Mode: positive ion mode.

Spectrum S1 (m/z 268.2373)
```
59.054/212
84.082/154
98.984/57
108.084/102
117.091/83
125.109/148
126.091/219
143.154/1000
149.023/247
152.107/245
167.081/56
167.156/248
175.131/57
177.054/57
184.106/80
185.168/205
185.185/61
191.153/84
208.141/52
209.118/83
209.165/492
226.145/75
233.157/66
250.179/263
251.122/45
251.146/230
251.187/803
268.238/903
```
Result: Precursor loses C3H9N to 209.165. Fragments with one fitting formula: 143.154 C8H19N2+. Eluted at 155 s.

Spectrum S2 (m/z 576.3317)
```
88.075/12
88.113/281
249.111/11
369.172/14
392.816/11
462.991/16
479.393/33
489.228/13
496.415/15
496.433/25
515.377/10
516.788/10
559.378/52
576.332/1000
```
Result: Ranked ion formulas (unconfirmed): C35H46NO6+ (score 0.19, explains 43%). Fragments with one fitting formula: 88.113 C5H14N+. Eluted at 88 s.

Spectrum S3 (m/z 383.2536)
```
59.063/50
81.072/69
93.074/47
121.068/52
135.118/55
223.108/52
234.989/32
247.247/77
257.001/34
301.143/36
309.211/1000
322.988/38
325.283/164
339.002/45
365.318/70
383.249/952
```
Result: Tentative composition C20H40KO4+. This ion alone may not settle the call. Eluted at 193 s.

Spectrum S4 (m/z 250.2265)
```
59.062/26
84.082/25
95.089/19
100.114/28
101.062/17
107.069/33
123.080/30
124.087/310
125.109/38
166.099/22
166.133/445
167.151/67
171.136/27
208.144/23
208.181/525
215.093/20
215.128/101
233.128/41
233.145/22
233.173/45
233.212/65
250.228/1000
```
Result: Ranked ion formulas (unconfirmed): C15H28N3+ (score 0.15, explains 41%). Precursor loses C3H6 to 208.181. Eluted at 235 s.

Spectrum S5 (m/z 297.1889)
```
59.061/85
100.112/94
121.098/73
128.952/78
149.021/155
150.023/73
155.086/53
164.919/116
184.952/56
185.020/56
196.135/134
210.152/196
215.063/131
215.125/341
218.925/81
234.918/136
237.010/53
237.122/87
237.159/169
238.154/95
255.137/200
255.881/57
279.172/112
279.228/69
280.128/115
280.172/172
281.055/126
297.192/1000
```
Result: Fragments with one fitting formula: 100.112 C6H14N+, 59.061 C2H7N2+. Eluted at 26 s.

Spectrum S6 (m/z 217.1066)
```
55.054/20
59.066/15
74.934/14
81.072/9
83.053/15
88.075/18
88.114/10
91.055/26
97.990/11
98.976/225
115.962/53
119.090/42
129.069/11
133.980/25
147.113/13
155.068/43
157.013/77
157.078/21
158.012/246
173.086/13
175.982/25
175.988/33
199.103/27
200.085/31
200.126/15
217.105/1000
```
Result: Fragments with one fitting formula: 91.055 C7H7+, 88.075 C4H10NO+, 55.054 C4H7+. Eluted at 147 s.

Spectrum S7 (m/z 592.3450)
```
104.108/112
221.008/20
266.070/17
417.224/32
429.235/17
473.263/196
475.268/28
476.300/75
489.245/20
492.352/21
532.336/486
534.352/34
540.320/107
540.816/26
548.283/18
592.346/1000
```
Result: Ranked ion formulas (unconfirmed): C30H51NNaO9+ (score 0.09, explains 83%). Eluted at 120 s.

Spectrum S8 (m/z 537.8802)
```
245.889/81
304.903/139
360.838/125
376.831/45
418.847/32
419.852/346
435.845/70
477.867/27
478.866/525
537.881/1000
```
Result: Reads as inorganic or metal-containing ion. Eluted at 251 s.

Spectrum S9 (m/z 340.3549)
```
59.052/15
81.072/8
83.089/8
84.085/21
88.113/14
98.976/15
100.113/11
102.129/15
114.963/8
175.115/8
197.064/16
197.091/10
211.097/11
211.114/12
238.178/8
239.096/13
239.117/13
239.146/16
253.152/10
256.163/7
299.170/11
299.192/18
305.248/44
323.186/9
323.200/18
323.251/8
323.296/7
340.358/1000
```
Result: Fragments with one fitting formula: 100.113 C6H14N+, 88.113 C5H14N+. Eluted at 324 s.

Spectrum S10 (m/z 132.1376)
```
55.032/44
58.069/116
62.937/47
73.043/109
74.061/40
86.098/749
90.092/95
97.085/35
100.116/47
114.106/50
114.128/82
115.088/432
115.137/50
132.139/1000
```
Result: Tentative composition C7H18NO+. This spectrum alone may not be enough to confirm it. Eluted at 61 s.
Peak assignments: 132.139 precursor; 114.128 C7H16N+ loss of H2O; 90.092 C4H12NO+ loss of C3H6; 86.098 C5H12N+ loss of C2H6O

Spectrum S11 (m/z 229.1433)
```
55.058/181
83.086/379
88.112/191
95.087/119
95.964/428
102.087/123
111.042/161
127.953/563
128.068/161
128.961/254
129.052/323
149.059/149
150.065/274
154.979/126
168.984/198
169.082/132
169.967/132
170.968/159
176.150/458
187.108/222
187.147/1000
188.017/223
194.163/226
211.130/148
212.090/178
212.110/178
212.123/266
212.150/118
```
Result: Precursor loses C6H10O4 to 83.086. Fragments with one fitting formula: 88.112 C5H14N+, 83.086 C6H11+. Eluted at 401 s.

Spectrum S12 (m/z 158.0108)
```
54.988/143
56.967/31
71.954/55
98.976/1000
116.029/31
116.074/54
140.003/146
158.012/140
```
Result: Probably not a sample metabolite as such: calcium adduct ion, CaC2H6N4O2+. Eluted at 85 s.

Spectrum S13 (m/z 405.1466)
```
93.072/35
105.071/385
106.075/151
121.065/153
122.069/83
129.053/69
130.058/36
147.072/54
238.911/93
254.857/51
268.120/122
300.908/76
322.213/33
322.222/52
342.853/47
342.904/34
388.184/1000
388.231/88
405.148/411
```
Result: Fragments with one fitting formula: 121.065 C8H9O+, 105.071 C8H9+. Eluted at 46 s.

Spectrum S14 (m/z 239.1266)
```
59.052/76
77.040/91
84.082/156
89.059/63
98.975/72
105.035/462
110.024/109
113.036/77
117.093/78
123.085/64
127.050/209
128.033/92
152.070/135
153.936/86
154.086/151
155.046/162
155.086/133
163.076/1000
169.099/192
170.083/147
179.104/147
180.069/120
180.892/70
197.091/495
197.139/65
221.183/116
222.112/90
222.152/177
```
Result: Fragments with one fitting formula: 89.059 C4H9O2+. Eluted at 146 s.

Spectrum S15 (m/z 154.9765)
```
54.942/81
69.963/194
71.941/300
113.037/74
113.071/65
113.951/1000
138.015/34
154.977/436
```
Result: Reads as inorganic or metal-containing ion. Eluted at 398 s.

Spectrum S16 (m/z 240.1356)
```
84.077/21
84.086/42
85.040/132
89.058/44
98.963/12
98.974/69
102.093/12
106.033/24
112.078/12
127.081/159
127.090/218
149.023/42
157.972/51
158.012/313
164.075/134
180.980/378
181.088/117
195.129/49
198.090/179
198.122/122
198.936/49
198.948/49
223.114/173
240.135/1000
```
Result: Precursor loses C3H6 to 198.090. Fragments with one fitting formula: 85.040 C3H5N2O+. Eluted at 62 s.

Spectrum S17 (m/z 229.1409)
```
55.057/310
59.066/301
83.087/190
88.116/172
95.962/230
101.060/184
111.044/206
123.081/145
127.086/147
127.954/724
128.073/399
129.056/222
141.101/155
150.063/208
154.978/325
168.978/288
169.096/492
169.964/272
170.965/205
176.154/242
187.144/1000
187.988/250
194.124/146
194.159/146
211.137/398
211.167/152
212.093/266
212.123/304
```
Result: No annotation. Eluted at 420 s.

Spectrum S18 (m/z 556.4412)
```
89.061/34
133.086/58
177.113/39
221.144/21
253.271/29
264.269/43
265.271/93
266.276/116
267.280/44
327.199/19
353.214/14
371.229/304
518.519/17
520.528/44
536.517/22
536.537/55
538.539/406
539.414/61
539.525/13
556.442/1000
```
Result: Ion formula C28H62NO9+; adduct and structure open. Eluted at 426 s.

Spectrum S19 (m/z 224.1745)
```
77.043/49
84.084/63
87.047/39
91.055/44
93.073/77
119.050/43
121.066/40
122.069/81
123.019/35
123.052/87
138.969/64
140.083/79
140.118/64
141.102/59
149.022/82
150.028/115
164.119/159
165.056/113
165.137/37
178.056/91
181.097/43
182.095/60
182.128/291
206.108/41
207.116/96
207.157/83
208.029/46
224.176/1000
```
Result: Precursor loses C3H6 to 182.128. Eluted at 72 s.

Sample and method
This injection: material: lipid standards; method: positive mode; run type: standard
Data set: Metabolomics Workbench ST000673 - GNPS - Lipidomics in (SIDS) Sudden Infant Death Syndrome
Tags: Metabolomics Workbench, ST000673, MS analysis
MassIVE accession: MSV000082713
